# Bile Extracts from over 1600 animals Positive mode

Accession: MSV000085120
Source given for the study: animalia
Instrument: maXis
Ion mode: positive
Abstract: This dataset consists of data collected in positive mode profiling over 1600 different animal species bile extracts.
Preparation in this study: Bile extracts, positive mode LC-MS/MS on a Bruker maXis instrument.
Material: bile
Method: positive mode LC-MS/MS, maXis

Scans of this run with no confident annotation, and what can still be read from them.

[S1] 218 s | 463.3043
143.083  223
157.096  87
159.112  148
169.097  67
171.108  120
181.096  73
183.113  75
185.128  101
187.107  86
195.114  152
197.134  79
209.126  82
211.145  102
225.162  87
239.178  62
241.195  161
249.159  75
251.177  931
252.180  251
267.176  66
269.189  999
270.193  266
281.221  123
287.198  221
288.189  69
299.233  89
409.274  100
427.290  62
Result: Ion C27H43O6+, likely [M+H]+ of C27H42O6; structure open. Estimated probability 0.76.
Peaks: 197.134 = C15H17+ | 225.162 = C17H21+ | 239.178 = C18H23+ | 241.195 = C18H25+ | 251.177 = C19H23+ | 269.189 = C19H25O+ | 287.198 = C19H27O2+ | 409.274 = C27H37O3+

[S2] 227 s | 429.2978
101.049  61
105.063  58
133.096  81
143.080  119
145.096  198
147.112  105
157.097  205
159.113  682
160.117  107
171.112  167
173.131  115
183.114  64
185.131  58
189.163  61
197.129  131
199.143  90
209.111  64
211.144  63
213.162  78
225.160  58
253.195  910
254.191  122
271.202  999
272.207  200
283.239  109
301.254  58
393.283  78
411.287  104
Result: Ion C27H41O4+, likely [M+H]+ of C27H40O4; structure open. Much of the strong signal is not assigned to this ion.

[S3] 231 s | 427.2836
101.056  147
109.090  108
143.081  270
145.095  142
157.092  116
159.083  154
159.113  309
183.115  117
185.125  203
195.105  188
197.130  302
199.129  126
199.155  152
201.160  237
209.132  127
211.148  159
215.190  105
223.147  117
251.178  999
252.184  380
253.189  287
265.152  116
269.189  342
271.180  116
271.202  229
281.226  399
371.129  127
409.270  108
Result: Best ion formula, uncertain: C27H39O4+. Much of the strong signal is not assigned to this ion.

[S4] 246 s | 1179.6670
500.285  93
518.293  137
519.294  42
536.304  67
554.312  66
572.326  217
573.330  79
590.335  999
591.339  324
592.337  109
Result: The ion is C58H103N2O18S2+. This ion alone may not settle the call. Much of the strong signal is not assigned to this ion.

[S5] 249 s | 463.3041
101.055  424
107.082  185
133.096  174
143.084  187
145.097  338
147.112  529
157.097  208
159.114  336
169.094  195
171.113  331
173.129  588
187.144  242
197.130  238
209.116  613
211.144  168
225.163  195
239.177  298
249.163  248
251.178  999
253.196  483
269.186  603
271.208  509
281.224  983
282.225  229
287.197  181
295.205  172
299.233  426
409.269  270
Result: Best ion formula, uncertain: C27H43O6+. A better scan would help confirm this. Much of the strong signal is not assigned to this ion.

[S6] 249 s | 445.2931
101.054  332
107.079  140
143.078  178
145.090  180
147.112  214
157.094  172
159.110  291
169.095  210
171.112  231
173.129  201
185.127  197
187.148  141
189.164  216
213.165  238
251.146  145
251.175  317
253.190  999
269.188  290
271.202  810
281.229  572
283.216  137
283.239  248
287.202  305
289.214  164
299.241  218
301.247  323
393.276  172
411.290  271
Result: Best ion formula, uncertain: C27H41O5+. This ion alone may not settle the call. Much of the strong signal is not assigned to this ion.

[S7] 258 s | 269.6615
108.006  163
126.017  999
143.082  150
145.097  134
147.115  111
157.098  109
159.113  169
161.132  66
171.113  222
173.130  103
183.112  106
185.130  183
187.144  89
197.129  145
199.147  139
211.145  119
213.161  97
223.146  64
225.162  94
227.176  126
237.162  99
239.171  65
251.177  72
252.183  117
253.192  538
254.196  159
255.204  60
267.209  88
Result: No formula scored well. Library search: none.

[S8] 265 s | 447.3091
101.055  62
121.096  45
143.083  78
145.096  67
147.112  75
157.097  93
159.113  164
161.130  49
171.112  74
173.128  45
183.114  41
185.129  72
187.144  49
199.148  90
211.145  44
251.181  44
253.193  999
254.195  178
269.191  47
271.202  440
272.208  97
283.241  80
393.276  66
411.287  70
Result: Best ion formula, uncertain: C27H43O5+. A better scan would help confirm this. Estimated probability 0.76.
Peaks: 199.148 = C15H19+ | 253.193 = C19H25+ | 269.191 = C19H25O+ | 283.241 = C21H31+ | 393.276 = C27H37O2+ | 411.287 = C27H39O3+

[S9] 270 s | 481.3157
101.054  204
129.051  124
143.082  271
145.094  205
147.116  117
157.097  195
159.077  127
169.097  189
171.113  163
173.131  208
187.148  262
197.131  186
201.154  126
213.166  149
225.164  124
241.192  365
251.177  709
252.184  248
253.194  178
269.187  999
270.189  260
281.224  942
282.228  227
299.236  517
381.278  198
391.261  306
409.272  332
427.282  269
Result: Best ion formula, uncertain: C27H45O7+. This ion alone may not settle the call. Much of the strong signal is not assigned to this ion.

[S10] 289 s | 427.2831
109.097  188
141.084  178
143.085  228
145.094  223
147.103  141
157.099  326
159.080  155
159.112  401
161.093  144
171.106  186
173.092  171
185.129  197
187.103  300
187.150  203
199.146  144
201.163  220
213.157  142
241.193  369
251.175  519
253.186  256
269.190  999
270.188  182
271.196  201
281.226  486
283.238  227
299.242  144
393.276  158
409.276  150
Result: Best ion formula, uncertain: C27H39O4+. Much of the strong signal is not assigned to this ion.

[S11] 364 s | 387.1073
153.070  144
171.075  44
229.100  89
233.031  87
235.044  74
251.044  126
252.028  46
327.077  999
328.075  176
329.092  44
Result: Ranked ion formulas (unconfirmed): C21H15N4O4+ (score 0.11, explains 92%). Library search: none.

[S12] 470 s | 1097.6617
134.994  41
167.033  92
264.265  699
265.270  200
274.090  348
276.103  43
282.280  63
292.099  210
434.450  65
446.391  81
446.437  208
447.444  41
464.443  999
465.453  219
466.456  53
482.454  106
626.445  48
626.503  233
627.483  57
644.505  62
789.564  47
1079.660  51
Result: [M+H]+ of C53H96N2O21; a weak lead is GM3 d18:1/12:0, CCCCCCCCCCCCCC=CC(O)C(COC1OC(CO)C(OC2OC(CO)C(O)C(OC3(C(=O)O)CC(O)C(NC(C)=O)C(C(O)C(O)CO)O3)C2O)C(O)C1O)NC(=O)CCCCCCCCCCC or something close to it. Estimated probability 0.52.
Possible structures for C53H96N2O21 [M+H]+ (probability): GM3 d18:1/12:0, CCCCCCCCCCCCCC=CC(O)C(COC1OC(CO)C(OC2OC(CO)C(O)C(OC3(C(=O)O)CC(O)C(NC(C)=O)C(C(O)C(O)CO)O3)C2O)C(O)C1O)NC(=O)CCCCCCCCCCC, p=40% | none of these, p=60%
Peaks: 167.033 = C8H7O4+ | 274.090 = C11H16NO7+ | 276.103 = C18H14NO2+ | 282.280 = C18H36NO+ | 446.437 = C30H56NO+ | 464.443 = C30H58NO2+ | 482.454 = C30H60NO3+ | 626.445 = C31H64NO11+ | 626.503 = C36H68NO7+ | 644.505 = C36H70NO8+

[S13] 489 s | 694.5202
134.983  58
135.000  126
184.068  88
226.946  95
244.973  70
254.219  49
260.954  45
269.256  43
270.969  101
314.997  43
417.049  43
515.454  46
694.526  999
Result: The ion is C38H73NNaO8+. A better scan would help confirm this.
